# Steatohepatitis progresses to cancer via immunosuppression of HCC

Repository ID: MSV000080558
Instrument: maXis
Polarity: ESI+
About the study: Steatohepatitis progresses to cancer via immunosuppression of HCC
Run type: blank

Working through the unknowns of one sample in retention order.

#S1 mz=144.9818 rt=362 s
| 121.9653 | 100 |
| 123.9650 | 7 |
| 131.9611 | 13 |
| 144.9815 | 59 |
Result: Likely inorganic or metal-containing ion.

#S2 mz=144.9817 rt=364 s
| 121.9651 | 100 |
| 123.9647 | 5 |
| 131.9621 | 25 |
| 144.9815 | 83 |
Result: Likely inorganic or metal-containing ion.

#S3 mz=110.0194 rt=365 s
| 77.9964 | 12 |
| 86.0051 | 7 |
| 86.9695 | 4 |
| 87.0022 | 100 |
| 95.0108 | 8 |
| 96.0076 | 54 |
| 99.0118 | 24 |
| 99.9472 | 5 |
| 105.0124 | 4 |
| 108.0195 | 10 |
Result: Probably not a sample metabolite as such: magnesium adduct ion, MgC2H7O2Na+.

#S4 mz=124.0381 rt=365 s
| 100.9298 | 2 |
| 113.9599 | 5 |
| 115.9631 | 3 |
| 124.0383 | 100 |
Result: Ion formula C6H6NO2+; adduct and structure open. This scan alone may not settle the call.

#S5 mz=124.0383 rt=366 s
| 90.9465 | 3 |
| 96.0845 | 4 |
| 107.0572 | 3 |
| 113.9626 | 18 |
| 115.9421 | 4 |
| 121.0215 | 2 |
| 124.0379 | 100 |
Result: Ion formula C6H6NO2+; adduct and structure open. This scan alone may not settle the call.

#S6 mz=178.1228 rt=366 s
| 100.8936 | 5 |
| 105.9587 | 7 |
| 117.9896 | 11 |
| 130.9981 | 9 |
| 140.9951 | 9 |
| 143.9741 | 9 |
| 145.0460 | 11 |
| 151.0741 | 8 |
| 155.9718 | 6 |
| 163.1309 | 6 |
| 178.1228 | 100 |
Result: Ion formula C11H16NO+; adduct and structure open. This scan alone may not settle the call.

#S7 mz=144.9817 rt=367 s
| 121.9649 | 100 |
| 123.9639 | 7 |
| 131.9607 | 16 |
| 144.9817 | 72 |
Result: Likely inorganic or metal-containing ion.

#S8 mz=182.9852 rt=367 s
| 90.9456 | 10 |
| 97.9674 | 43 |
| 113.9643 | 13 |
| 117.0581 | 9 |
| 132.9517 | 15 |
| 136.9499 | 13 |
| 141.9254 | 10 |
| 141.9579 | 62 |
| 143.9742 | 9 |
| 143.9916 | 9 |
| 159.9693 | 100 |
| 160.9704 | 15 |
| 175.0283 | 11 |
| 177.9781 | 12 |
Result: Likely inorganic or metal-containing ion. This scan alone may not settle the call.

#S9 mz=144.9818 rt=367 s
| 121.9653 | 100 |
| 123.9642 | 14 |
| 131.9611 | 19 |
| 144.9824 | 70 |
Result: Likely inorganic or metal-containing ion.

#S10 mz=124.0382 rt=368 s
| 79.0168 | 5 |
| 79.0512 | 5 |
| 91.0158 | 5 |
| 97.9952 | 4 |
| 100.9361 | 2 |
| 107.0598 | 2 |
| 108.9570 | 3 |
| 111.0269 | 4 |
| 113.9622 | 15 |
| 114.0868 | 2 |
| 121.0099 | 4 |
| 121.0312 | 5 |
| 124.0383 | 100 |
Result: Ion formula C6H6NO2+; adduct and structure open. This scan alone may not settle the call.

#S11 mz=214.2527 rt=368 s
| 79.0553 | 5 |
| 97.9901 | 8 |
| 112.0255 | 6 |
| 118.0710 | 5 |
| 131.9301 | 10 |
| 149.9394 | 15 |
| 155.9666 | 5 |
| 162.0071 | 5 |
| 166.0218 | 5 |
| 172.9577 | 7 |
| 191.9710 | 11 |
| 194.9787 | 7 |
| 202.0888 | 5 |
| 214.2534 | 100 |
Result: Ion formula probably C14H32N+. This scan alone may not settle the call.

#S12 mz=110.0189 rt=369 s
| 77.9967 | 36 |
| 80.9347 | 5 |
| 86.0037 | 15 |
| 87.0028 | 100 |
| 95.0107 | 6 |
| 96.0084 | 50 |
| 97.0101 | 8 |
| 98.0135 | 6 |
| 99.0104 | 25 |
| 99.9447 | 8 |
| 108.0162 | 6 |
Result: Probably not a sample metabolite as such: magnesium adduct ion, MgC2H7O2Na+.

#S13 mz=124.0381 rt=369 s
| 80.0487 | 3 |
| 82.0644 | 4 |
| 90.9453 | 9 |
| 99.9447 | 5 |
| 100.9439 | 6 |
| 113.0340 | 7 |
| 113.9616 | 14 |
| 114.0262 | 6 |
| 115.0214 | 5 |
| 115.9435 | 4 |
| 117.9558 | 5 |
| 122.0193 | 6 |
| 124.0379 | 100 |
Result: Ion formula C6H6NO2+; adduct and structure open. This scan alone may not settle the call.

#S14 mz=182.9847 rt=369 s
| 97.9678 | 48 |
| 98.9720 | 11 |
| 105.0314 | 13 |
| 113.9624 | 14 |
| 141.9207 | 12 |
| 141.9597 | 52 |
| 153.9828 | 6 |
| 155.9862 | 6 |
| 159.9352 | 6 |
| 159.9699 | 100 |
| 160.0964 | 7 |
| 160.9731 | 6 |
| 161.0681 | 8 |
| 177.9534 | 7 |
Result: Likely inorganic or metal-containing ion. This scan alone may not settle the call.

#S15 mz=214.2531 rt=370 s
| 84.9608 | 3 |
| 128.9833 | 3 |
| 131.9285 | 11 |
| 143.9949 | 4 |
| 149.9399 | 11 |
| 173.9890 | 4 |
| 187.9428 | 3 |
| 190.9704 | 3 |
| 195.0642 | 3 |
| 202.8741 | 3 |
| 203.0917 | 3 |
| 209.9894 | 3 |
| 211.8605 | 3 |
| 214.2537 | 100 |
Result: Ion formula probably C14H32N+.
